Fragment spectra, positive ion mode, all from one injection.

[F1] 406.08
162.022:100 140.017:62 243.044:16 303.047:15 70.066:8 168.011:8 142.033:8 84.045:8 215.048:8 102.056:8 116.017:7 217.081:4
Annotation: Fragments with one fitting formula: 102.056 C4H8NO2+, 84.045 C4H6NO+, 70.066 C4H8N+. Observed at 10.2 min.

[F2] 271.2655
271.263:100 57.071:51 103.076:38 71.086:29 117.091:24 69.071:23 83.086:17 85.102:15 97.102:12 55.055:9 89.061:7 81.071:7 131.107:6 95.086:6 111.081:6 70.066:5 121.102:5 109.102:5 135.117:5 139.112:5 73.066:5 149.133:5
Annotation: Fragments with one fitting formula: 97.102 C7H13+, 89.061 C4H9O2+, 85.102 C6H13+, 83.086 C6H11+, 71.086 C5H11+, 70.066 C4H8N+, 69.071 C5H9+, 57.071 C4H9+, 55.055 C4H7+. Observed at 10.2 min.

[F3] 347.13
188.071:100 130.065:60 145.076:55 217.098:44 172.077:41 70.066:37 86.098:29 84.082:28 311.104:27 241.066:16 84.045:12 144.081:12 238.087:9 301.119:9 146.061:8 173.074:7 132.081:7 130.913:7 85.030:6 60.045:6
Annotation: Fragments with one fitting formula: 86.098 C5H12N+, 85.030 C4H5O2+, 84.082 C5H10N+, 84.045 C4H6NO+, 70.066 C4H8N+, 60.045 C2H6NO+. Often a marker: 86.098 (leucine or isoleucine immonium), 84.082 (lysine or pipecolate immonium), 70.066 (proline immonium); isomers are possible. Observed at 10.2 min.

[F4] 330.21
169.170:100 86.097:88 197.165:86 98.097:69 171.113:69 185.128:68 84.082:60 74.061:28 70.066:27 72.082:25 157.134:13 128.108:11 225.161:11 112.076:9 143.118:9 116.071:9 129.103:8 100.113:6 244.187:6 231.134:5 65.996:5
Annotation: Fragments with one fitting formula: 116.071 C5H10NO2+, 100.113 C6H14N+, 98.097 C6H12N+, 86.097 C5H12N+, 84.082 C5H10N+, 74.061 C3H8NO+, 72.082 C4H10N+, 70.066 C4H8N+. Often a marker: 86.097 (leucine or isoleucine immonium), 84.082 (lysine or pipecolate immonium), 70.066 (proline immonium); isomers are possible. Observed at 10.2 min.

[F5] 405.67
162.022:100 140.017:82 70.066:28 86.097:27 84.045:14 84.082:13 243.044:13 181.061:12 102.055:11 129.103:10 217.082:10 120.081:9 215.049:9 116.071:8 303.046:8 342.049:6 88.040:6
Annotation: Fragments with one fitting formula: 120.081 C8H10N+, 116.071 C5H10NO2+, 102.055 C4H8NO2+, 88.040 C3H6NO2+, 86.097 C5H12N+, 84.082 C5H10N+, 84.045 C4H6NO+, 70.066 C4H8N+. Often a marker: 86.097 (leucine or isoleucine immonium), 70.066 (proline immonium); isomers are possible. Observed at 10.2 min.

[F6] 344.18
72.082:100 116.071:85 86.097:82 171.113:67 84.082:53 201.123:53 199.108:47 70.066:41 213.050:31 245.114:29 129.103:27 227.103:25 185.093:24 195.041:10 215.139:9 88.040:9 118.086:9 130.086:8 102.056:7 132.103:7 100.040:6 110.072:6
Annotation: Fragments with one fitting formula: 118.086 C5H12NO2+, 116.071 C5H10NO2+, 102.056 C4H8NO2+, 100.040 C4H6NO2+, 88.040 C3H6NO2+, 86.097 C5H12N+, 84.082 C5H10N+, 72.082 C4H10N+, 70.066 C4H8N+. Often a marker: 86.097 (leucine or isoleucine immonium), 84.082 (lysine or pipecolate immonium), 70.066 (proline immonium); isomers are possible. Observed at 10.2 min.

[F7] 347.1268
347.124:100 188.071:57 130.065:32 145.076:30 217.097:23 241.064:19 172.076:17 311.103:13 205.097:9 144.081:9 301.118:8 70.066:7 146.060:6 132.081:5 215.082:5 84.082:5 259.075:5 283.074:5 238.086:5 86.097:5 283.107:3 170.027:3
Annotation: Fragments with one fitting formula: 86.097 C5H12N+, 84.082 C5H10N+, 70.066 C4H8N+. Observed at 10.1 min.

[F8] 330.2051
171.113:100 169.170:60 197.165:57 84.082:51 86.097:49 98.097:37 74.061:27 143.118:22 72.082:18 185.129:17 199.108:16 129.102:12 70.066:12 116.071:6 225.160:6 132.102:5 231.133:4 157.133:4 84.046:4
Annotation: Fragments with one fitting formula: 169.170 C10H21N2+, 116.071 C5H10NO2+, 98.097 C6H12N+, 86.097 C5H12N+, 84.082 C5H10N+, 74.061 C3H8NO+, 72.082 C4H10N+, 70.066 C4H8N+. Often a marker: 86.097 (leucine or isoleucine immonium), 84.082 (lysine or pipecolate immonium); isomers are possible. Observed at 10.2 min.

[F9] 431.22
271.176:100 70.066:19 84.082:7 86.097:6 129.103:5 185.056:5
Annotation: Fragments with one fitting formula: 86.097 C5H12N+, 84.082 C5H10N+, 70.066 C4H8N+. Often a marker: 70.066 (proline immonium); isomers are possible. Observed at 10.2 min.

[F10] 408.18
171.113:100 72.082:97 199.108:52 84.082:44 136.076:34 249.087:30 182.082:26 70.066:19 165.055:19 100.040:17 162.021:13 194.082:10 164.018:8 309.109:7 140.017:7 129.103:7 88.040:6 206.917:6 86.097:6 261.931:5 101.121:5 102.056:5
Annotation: Fragments with one fitting formula: 100.040 C4H6NO2+, 88.040 C3H6NO2+, 86.097 C5H12N+, 84.082 C5H10N+, 72.082 C4H10N+, 70.066 C4H8N+. Often a marker: 84.082 (lysine or pipecolate immonium), 70.066 (proline immonium); isomers are possible. Observed at 10.1 min.

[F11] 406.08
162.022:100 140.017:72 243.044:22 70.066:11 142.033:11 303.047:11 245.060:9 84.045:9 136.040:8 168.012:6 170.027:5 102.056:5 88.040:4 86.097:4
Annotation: Fragments with one fitting formula: 84.045 C4H6NO+, 70.066 C4H8N+. Observed at 10.1 min.

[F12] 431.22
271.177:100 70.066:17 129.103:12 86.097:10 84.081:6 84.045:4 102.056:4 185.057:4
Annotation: Fragments with one fitting formula: 86.097 C5H12N+, 84.081 C5H10N+, 70.066 C4H8N+. Often a marker: 70.066 (proline immonium); isomers are possible. Observed at 10.2 min.

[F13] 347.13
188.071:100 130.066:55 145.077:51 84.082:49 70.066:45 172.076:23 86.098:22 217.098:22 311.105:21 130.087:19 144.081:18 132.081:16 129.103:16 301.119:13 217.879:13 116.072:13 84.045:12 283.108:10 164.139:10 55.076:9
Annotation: Fragments with one fitting formula: 164.139 C6H18N3O2+, 132.081 C9H10N+, 130.066 C9H8N+, 116.072 C5H10NO2+, 86.098 C5H12N+, 84.082 C5H10N+, 84.045 C4H6NO+, 70.066 C4H8N+. Often a marker: 130.066 (indole methylene), 86.098 (leucine or isoleucine immonium), 84.082 (lysine or pipecolate immonium); isomers are possible. Observed at 10.2 min.

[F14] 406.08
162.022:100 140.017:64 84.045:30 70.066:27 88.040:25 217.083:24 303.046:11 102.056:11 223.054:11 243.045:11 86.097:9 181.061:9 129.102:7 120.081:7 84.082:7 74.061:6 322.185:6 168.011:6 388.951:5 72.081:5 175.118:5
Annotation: Fragments with one fitting formula: 102.056 C4H8NO2+, 88.040 C3H6NO2+, 86.097 C5H12N+, 84.082 C5H10N+, 84.045 C4H6NO+, 74.061 C3H8NO+, 70.066 C4H8N+. Often a marker: 84.045 (glutamate or glutamine fragment), 70.066 (proline immonium); isomers are possible. Observed at 10.2 min.

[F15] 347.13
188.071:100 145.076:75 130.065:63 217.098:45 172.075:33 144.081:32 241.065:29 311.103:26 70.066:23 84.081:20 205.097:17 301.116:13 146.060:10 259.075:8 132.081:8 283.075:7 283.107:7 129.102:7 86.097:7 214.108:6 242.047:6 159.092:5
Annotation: Fragments with one fitting formula: 86.097 C5H12N+, 84.081 C5H10N+, 70.066 C4H8N+. Often a marker: 84.081 (lysine or pipecolate immonium), 70.066 (proline immonium); isomers are possible. Observed at 10.2 min.

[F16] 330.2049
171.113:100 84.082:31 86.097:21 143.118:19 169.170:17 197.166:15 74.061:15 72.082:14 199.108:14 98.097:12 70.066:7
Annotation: Fragments with one fitting formula: 169.170 C10H21N2+, 98.097 C6H12N+, 86.097 C5H12N+, 84.082 C5H10N+, 74.061 C3H8NO+, 72.082 C4H10N+, 70.066 C4H8N+. Often a marker: 86.097 (leucine or isoleucine immonium), 84.082 (lysine or pipecolate immonium); isomers are possible. Observed at 10.3 min.

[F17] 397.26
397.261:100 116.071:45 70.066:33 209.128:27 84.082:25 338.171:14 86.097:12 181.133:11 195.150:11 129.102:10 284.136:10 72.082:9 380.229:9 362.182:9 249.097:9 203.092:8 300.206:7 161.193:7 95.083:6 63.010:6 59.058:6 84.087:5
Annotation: Fragments with one fitting formula: 116.071 C5H10NO2+, 86.097 C5H12N+, 84.082 C5H10N+, 72.082 C4H10N+, 70.066 C4H8N+. Often a marker: 86.097 (leucine or isoleucine immonium), 84.082 (lysine or pipecolate immonium), 70.066 (proline immonium); isomers are possible. Observed at 10.2 min.

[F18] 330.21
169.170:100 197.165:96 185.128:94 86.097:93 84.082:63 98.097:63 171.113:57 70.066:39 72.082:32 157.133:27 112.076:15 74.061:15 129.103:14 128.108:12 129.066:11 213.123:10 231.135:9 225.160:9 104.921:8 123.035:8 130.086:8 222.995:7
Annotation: Fragments with one fitting formula: 98.097 C6H12N+, 86.097 C5H12N+, 84.082 C5H10N+, 74.061 C3H8NO+, 72.082 C4H10N+, 70.066 C4H8N+. Often a marker: 86.097 (leucine or isoleucine immonium), 84.082 (lysine or pipecolate immonium), 70.066 (proline immonium); isomers are possible. Observed at 10.1 min.

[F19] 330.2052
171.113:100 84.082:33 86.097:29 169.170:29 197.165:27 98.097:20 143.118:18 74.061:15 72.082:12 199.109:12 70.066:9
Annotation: Fragments with one fitting formula: 169.170 C10H21N2+, 98.097 C6H12N+, 86.097 C5H12N+, 84.082 C5H10N+, 74.061 C3H8NO+, 72.082 C4H10N+, 70.066 C4H8N+. Often a marker: 86.097 (leucine or isoleucine immonium), 84.082 (lysine or pipecolate immonium); isomers are possible. Observed at 10.2 min.

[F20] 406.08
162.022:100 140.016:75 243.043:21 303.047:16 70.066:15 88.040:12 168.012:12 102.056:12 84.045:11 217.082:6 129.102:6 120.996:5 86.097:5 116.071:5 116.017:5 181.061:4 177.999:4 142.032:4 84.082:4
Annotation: Fragments with one fitting formula: 102.056 C4H8NO2+, 88.040 C3H6NO2+, 84.045 C4H6NO+, 70.066 C4H8N+. Observed at 10.2 min.

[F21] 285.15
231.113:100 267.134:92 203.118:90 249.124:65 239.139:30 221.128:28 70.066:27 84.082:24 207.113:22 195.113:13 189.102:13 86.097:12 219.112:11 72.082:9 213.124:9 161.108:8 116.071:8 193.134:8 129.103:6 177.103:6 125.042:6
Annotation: Fragments with one fitting formula: 86.097 C5H12N+, 84.082 C5H10N+, 72.082 C4H10N+, 70.066 C4H8N+. Often a marker: 84.082 (lysine or pipecolate immonium), 70.066 (proline immonium); isomers are possible. Observed at 10.3 min.

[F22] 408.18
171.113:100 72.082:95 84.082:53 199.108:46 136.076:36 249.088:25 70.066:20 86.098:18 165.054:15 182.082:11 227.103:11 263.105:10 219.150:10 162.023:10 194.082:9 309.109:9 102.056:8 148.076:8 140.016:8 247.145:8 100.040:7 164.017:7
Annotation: Fragments with one fitting formula: 102.056 C4H8NO2+, 100.040 C4H6NO2+, 86.098 C5H12N+, 84.082 C5H10N+, 72.082 C4H10N+, 70.066 C4H8N+. Often a marker: 86.098 (leucine or isoleucine immonium), 84.082 (lysine or pipecolate immonium), 70.066 (proline immonium); isomers are possible. Observed at 10.2 min.

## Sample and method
Organism or sample type: Streptomyces coelicolor
Acquired on: Diones UltiMate 3000
Preparation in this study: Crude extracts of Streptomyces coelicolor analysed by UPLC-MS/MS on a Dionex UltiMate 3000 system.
Study: Streptomyces data August 2019
Accession: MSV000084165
